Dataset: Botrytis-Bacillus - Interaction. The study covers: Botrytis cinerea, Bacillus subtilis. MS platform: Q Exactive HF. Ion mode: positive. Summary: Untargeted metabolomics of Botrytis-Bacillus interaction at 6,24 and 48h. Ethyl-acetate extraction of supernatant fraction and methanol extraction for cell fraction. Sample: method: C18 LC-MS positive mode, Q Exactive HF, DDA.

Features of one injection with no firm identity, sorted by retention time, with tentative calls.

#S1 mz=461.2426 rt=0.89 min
major, above 20% of base peak:
70.066 [C4H8N+]; 157.097 [C7H13N2O2+]; 218.152; 229.155 [C11H21N2O3+]
minor, below 20%:
86.097 [C5H12N+]; 110.071 [C5H8N3+]; 205.101; 218.179; 303.322; 401.414
What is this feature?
Best ion formula, uncertain: C20H37N4O6S+. (p = 0.73)

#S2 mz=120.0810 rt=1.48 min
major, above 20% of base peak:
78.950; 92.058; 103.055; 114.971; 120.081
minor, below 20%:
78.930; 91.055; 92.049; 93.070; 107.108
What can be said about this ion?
The ion is C8H10N+.

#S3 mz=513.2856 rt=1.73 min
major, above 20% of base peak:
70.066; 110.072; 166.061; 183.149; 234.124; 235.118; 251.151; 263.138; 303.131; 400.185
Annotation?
Low-mass fragments fit 166.061 C7H8N3O2+, 110.072 C5H8N3+, 70.066 C4H8N+.

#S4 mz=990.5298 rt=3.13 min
major, above 20% of base peak:
70.066 [C4H8N+]; 136.076 [C8H10NO+]; 155.081 [C7H11N2O2+]; 173.129 [C8H17N2O2+]; 217.134 [C13H17N2O+]; 229.155 [C11H21N2O3+]; 286.176 [C13H24N3O4+]; 383.229
minor, below 20%:
127.087 [C6H11N2O+]; 245.129 [C14H17N2O2+]
What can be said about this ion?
C50H72N9O12+; most likely C50H71N9O12 as [M+H]+. No structure assigned. (p = 0.89)

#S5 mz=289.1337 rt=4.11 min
major, above 20% of base peak:
117.070 [C9H9+ (loss of C10H8N2O)]; 158.097 [C11H12N+ (loss of C8H5NO)]; 217.864; 217.891; 289.133 [precursor]
minor, below 20%:
70.066 [C4H8N+]; 115.055 [C9H7+ (loss of C10H10N2O)]; 156.081 [C11H10N+ (loss of C8H7NO)]; 158.061 [C10H8NO+ (loss of C9H9N)]; 246.116 [C17H14N2+•]
What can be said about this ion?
The ion is C19H17N2O+. A better scan would help confirm this. (p = 0.97)

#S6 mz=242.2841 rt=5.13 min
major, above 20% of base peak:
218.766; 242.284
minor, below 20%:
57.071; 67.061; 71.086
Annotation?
The ion is C16H36N+.

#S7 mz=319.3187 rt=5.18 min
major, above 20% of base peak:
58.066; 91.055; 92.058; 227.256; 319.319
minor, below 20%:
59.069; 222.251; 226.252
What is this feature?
Likely Benzalkonium, CCCCCCCCCCCCC[N+](C)(C)Cc1ccccc1 or a close isomer (C22H40N, [M]+). The selected precursor is its M+1 isotope peak. (p = 0.74)

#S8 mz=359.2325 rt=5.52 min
major, above 20% of base peak:
159.092 [C10H11N2+]; 188.071 [C11H10NO2+ (loss of C10H21NO)]; 219.844
minor, below 20%:
103.086; 120.850; 146.060 [C9H8NO+]; 184.792; 202.069; 205.097 [C11H13N2O2+ (loss of C10H18O)]; 252.005
What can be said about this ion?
[M+H]+ of C21H30N2O3; best candidate, uncertain: C10:0 N-Acyl Tryptophan, CCCCCCCCCC(=O)NC(Cc1c[nH]c2ccccc12)C(=O)O. (p = 0.56).
Candidates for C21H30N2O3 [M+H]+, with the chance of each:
  56% C10:0 N-Acyl Tryptophan, CCCCCCCCCC(=O)NC(Cc1c[nH]c2ccccc12)C(=O)O
  44% other

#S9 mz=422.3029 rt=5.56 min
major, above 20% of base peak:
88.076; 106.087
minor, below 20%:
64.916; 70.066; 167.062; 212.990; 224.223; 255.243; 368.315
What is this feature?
Low-mass fragments fit 106.087 C4H12NO2+, 88.076 C4H10NO+. Tentative formulas, best first: C21H45NO5P+ (53% of fragment height).

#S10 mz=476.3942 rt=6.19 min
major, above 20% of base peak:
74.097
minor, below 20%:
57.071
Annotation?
Low-mass fragments fit 74.097 C4H12N+. Tentative formulas, best first: C26H54NO6+ (49% of fragment height).

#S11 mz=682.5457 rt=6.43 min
major, above 20% of base peak:
311.294 [C20H39O2+]
minor, below 20%:
89.060; 133.087; 303.324; 570.109; 655.483
What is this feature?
Tentatively CCCCCCCCCCCCCCCCCC(=O)OCCOCCOCCOCCOCCOCCOCCOCCOCC or a related isomer (C36H72O10, [M+NH4]+). (p = 0.63).
Candidates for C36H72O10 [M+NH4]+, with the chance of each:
  63% CCCCCCCCCCCCCCCCCC(=O)OCCOCCOCCOCCOCCOCCOCCOCCOCC
  4% CCCCCCCCC=CCCCCCCCCOCCOCCOCCOCCOCCOCCOCCOCCOCCO
  33% other

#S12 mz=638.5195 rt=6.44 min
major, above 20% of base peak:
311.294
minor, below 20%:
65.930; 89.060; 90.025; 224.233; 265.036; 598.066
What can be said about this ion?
The ion is C34H72NO9+. A better scan would help confirm this.
